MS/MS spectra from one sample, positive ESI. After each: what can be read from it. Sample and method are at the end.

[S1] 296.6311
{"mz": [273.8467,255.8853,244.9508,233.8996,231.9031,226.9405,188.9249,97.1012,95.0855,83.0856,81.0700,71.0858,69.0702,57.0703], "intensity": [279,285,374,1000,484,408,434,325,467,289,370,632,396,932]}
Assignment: By mass alone: 95.0855 C7H11+, 83.0856 C6H11+, 81.0700 C6H9+, 71.0858 C5H11+, 69.0702 C5H9+, 57.0703 C4H9+. RT 7.8 min.

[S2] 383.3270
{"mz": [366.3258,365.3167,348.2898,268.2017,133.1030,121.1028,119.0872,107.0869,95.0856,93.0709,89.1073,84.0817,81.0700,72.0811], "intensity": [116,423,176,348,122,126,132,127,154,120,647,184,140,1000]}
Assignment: A weak lead: FA 18:2;O2 amide of putrescine, C22H42N2O3, [M+H]+. RT 3.8 min.
Peak assignments: 72.0811 = C4H10N+ | 81.0700 = C6H9+ | 84.0817 = C5H10N+ | 89.1073 = C4H13N2+ | 93.0709 = C7H9+ | 95.0856 = C7H11+ | 107.0869 = C8H11+ | 121.1028 = C9H13+ | 348.2898 = C22H38NO2+ (H2O + NH3 lost) | 365.3167 = C22H41N2O2+ (H2O lost)

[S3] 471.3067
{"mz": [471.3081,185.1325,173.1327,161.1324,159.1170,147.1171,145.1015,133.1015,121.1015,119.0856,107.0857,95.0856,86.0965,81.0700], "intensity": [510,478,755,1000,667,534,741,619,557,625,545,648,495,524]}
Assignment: Candidate ion formulas, none certain: C24H43N2O7+ (score 0.15, explains 96%). By mass alone: 173.1327 C13H17+, 159.1170 C12H15+, 147.1171 C11H15+, 145.1015 C11H13+, 133.1015 C10H13+, 121.1015 C9H13+, 119.0856 C9H11+, 107.0857 C8H11+, 95.0856 C7H11+, 86.0965 C5H12N+, 81.0700 C6H9+. RT 3.7 min.

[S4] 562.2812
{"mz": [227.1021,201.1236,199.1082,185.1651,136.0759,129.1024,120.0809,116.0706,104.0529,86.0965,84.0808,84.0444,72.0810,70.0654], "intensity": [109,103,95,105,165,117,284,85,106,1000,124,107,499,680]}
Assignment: By mass alone: 120.0809 C8H10N+, 116.0706 C5H10NO2+, 86.0965 C5H12N+, 84.0808 C5H10N+, 84.0444 C4H6NO+, 72.0810 C4H10N+, 70.0654 C4H8N+. RT 2.7 min.

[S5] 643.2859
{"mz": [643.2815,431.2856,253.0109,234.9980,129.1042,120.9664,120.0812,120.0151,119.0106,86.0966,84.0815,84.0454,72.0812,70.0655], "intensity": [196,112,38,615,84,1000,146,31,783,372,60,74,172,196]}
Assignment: By mass alone: 120.0812 C8H10N+, 86.0966 C5H12N+, 84.0815 C5H10N+, 84.0454 C4H6NO+, 72.0812 C4H10N+, 70.0655 C4H8N+. RT 3.6 min.

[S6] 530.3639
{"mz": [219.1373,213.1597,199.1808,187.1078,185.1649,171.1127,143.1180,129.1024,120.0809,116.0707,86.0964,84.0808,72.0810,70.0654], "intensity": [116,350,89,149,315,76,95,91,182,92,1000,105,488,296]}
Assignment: By mass alone: 120.0809 C8H10N+, 116.0707 C5H10NO2+, 86.0964 C5H12N+, 84.0808 C5H10N+, 72.0810 C4H10N+, 70.0654 C4H8N+. RT 2.7 min.

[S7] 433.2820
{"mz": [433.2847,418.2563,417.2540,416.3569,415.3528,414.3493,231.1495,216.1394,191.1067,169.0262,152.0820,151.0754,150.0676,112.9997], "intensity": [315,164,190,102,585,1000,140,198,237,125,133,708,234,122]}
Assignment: Ion formula C28H37N2O2+; adduct and structure open. A better scan would help confirm this. RT 5.9 min.

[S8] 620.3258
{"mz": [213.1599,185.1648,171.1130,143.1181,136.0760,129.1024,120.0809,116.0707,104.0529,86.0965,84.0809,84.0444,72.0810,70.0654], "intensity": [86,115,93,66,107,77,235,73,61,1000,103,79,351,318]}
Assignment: By mass alone: 120.0809 C8H10N+, 116.0707 C5H10NO2+, 86.0965 C5H12N+, 84.0809 C5H10N+, 84.0444 C4H6NO+, 72.0810 C4H10N+, 70.0654 C4H8N+. RT 2.6 min.

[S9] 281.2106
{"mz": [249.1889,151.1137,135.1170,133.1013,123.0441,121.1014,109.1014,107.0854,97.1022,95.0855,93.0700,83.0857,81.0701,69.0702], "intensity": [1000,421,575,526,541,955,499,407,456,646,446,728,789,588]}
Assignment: Ion formula C17H29O3+; adduct and structure open. RT 4.6 min.
Peak assignments: 69.0702 = C5H9+ | 81.0701 = C6H9+ | 83.0857 = C6H11+ | 93.0700 = C7H9+ | 95.0855 = C7H11+ | 97.1022 = C7H13+ | 107.0854 = C8H11+ | 109.1014 = C8H13+ | 121.1014 = C9H13+ | 123.0441 = C7H7O2+ | 133.1013 = C10H13+ | 135.1170 = C10H15+

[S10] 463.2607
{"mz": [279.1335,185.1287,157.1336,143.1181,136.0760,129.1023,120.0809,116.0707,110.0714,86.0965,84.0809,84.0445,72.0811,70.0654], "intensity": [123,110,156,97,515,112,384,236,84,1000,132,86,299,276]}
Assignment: By mass alone: 120.0809 C8H10N+, 116.0707 C5H10NO2+, 86.0965 C5H12N+, 84.0809 C5H10N+, 84.0445 C4H6NO+, 72.0811 C4H10N+, 70.0654 C4H8N+. RT 2.3 min.

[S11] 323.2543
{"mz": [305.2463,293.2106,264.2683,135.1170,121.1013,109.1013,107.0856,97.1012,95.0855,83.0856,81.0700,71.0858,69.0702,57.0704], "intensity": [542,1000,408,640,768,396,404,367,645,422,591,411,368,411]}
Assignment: Tentative composition C18H36NaO3+. RT 5.4 min.
Peak assignments: 57.0704 = C4H9+ | 69.0702 = C5H9+ | 71.0858 = C5H11+ | 81.0700 = C6H9+ | 83.0856 = C6H11+ | 95.0855 = C7H11+ | 97.1012 = C7H13+ | 107.0856 = C8H11+ | 109.1013 = C8H13+ | 121.1013 = C9H13+ | 135.1170 = C10H15+ | 293.2106 = C16H30NaO3+ (C2H6 lost) | 305.2463 = C18H34NaO2+ (H2O lost)
Chance of each structure for C18H36O3 [M+Na]+: 10(S)-Hydroxyoctadecanoic acid, CCCCCCCCC(O)CCCCCCCCC(=O)O: 6% | 18-hydroxyoctadecanoic acid, O=C(O)CCCCCCCCCCCCCCCCCO: 5% | 8-hydroxyoctadecanoic acid, CCCCCCCCCCC(O)CCCCCCC(=O)O: 4% | 9-hydroxy-octadecanoate, CCCCCCCCCC(O)CCCCCCCC(=O)O: 4% | other: 81%

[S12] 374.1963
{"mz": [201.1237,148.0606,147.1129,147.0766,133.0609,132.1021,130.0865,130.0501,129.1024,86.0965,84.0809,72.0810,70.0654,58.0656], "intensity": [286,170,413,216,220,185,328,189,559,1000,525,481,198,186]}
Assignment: By mass alone: 130.0501 C5H8NO3+, 86.0965 C5H12N+, 84.0809 C5H10N+, 72.0810 C4H10N+, 70.0654 C4H8N+, 58.0656 C3H8N+. RT 0.5 min.

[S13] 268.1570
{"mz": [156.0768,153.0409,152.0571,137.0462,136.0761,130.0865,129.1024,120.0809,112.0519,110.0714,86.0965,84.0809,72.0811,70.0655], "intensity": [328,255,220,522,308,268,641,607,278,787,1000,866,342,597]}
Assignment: Candidate ion formulas, none certain: C14H23ClN3+ (score 0.19, explains 49%). By mass alone: 120.0809 C8H10N+, 86.0965 C5H12N+, 84.0809 C5H10N+, 72.0811 C4H10N+, 70.0655 C4H8N+. RT 0.7 min.

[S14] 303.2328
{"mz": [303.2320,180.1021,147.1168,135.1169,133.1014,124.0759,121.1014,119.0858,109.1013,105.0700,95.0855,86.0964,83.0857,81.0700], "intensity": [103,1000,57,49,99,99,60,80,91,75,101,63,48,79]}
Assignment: By mass alone: 147.1168 C11H15+, 133.1014 C10H13+, 121.1014 C9H13+, 119.0858 C9H11+, 109.1013 C8H13+, 105.0700 C8H9+, 95.0855 C7H11+, 86.0964 C5H12N+, 81.0700 C6H9+. RT 3.2 min.

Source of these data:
Species: Mus musculus
Instrument: Q-Exactive
Preparation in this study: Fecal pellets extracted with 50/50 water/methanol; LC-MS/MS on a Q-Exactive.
Treatment: room air control
Extract: 50/50 water/methanol
Dose: 8 weeks
Setting: On counter
Medium: high-fat diet
Material: feces
Time: collection 1
Genotype: LDLR knockout
Cage: 3
Latitude and longitude as deposited: 32.84 N, 117.26 W
Data set: Mouse Fecal Metabolites
Keywords: Mouse, Fecal, Feces
